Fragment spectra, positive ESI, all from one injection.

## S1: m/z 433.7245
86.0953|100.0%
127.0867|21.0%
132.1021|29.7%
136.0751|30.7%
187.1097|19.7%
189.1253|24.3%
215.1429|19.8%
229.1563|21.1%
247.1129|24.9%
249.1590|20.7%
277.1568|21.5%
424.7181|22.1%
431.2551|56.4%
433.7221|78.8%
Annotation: By mass alone: 132.1021 C6H14NO2+, 127.0867 C6H11N2O+. No formula scored well. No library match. Retention time: 2.2 min.

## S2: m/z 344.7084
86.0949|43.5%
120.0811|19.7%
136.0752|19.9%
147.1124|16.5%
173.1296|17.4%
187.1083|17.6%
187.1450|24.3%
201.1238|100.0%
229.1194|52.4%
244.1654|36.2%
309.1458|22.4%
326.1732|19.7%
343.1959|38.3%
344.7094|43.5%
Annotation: By mass alone: 120.0811 C8H10N+. No formula scored well. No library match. Retention time: 2.3 min.

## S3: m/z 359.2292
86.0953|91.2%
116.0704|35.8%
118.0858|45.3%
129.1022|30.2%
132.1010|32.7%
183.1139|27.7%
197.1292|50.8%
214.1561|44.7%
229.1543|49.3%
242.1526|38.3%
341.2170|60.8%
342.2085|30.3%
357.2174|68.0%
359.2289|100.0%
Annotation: Ion formula C16H31N4O5+; adduct and structure open. Retention time: 2.1 min.
Assigned peaks: 359.2289 precursor | 341.2170 C16H29N4O4+ (loss of H2O) | 229.1543 C11H21N2O3+ | 197.1292 C10H17N2O2+ | 132.1010 C6H14NO2+ | 129.1022 C6H13N2O+ | 118.0858 C5H12NO2+ | 116.0704 C5H10NO2+

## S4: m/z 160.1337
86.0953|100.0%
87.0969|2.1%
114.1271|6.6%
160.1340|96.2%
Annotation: Ion formula C8H18NO2+; adduct and structure open. This scan alone may not settle the call. Retention time: 2.3 min.

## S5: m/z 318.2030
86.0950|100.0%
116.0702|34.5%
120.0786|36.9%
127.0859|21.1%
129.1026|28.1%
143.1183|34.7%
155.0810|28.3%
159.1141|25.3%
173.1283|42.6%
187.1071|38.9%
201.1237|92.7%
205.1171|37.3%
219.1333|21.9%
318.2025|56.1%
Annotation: Ion formula probably C14H28N3O5+. Retention time: 2.3 min.
Chance of each structure for C14H27N3O5 [M+H]+: Ile-Ser-Val, CCC(C)C(N)C(=O)NC(CO)C(=O)NC(C(=O)O)C(C)C 0.10 | Ser-Leu-Val, CC(C)CC(NC(=O)C(N)CO)C(=O)NC(C(=O)O)C(C)C 0.08 | Leu-Ser-Val, CC(C)CC(N)C(=O)NC(CO)C(=O)NC(C(=O)O)C(C)C 0.06 | Ser-Ile-Val, CCC(C)C(NC(=O)C(N)CO)C(=O)NC(C(=O)O)C(C)C 0.04 | not listed 0.72
Assigned peaks: 318.2025 precursor | 219.1333 C9H19N2O4+ (loss of C5H9NO) | 205.1171 C8H17N2O4+ | 201.1237 C9H17N2O3+ | 187.1071 C8H15N2O3+ | 173.1283 C8H17N2O2+ | 155.0810 C7H11N2O2+ | 143.1183 C7H15N2O+ | 129.1026 C6H13N2O+ | 127.0859 C6H11N2O+ | 116.0702 C5H10NO2+

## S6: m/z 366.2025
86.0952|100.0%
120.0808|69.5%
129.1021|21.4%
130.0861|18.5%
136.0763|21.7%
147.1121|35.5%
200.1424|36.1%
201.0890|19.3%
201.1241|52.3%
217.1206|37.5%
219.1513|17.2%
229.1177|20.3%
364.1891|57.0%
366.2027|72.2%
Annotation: Likely formula C18H27N3O5 ([M+H]+, ion C18H28N3O5+). This scan alone may not settle the call. Retention time: 2.1 min.
Chance of each structure for C18H27N3O5 [M+H]+: Leu-Ala-Tyr, CC(C)CC(N)C(=O)NC(C)C(=O)NC(Cc1ccc(O)cc1)C(=O)O 0.10 | Ala-Leu-Tyr, CC(C)CC(NC(=O)C(C)N)C(=O)NC(Cc1ccc(O)cc1)C(=O)O 0.05 | Ile-Ala-Tyr, CCC(C)C(N)C(=O)NC(C)C(=O)NC(Cc1ccc(O)cc1)C(=O)O 0.04 | Ala-Ile-Tyr, CCC(C)C(NC(=O)C(C)N)C(=O)NC(Cc1ccc(O)cc1)C(=O)O 0.03 | not listed 0.78
Assigned peaks: 366.2027 precursor | 229.1177 C10H17N2O4+ | 217.1206 C12H15N3O+• | 201.1241 C9H17N2O3+ | 201.0890 C11H11N3O+• | 200.1424 C14H18N+ | 147.1121 C6H15N2O2+ | 136.0763 C8H10NO+ | 130.0861 C6H12NO2+ | 129.1021 C6H13N2O+ | 120.0808 C8H10N+

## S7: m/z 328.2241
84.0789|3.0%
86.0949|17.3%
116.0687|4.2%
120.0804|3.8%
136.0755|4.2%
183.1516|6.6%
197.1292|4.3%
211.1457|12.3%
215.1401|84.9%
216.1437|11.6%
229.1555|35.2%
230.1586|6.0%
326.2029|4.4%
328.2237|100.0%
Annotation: Likely formula C16H29N3O4 ([M+H]+, ion C16H30N3O4+). This scan alone may not settle the call. Retention time: 2.3 min.
Assigned peaks: 328.2237 precursor | 229.1555 C11H21N2O3+ (loss of C5H9NO) | 215.1401 C10H19N2O3+ | 197.1292 C10H17N2O2+ | 136.0755 C8H10NO+ | 120.0804 C8H10N+

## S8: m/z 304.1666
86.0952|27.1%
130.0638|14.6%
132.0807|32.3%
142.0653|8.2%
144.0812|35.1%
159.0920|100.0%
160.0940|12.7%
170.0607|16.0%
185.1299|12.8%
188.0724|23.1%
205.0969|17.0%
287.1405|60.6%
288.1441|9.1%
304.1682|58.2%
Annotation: Candidate ion formulas, none certain: C16H22N3O3+ (58% of fragment height). If right, neutral C16H21N3O3, [M+H]+. Under C16H22N3O3+: peaks explained: 287.1405 C16H19N2O3+, 205.0969 C11H13N2O2+, 170.0607 C11H8NO+, 159.0920 C10H11N2+, 144.0812 C10H10N+, 142.0653 C10H8N+, 132.0807 C9H10N+. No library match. Retention time: 2.3 min.

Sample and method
Organism: Mus musculus
Mass spectrometer: maXis
Sample: genotype: Iga knockout; treatment: high-fat diet; extract: ethanol-water (9:1); health: obese no IgA; time: 11 months; material: feces; strain: C57Bl/6; method: reverse phase C18, ESI positive, maXis Impact HD; antibiotics: none
Dataset: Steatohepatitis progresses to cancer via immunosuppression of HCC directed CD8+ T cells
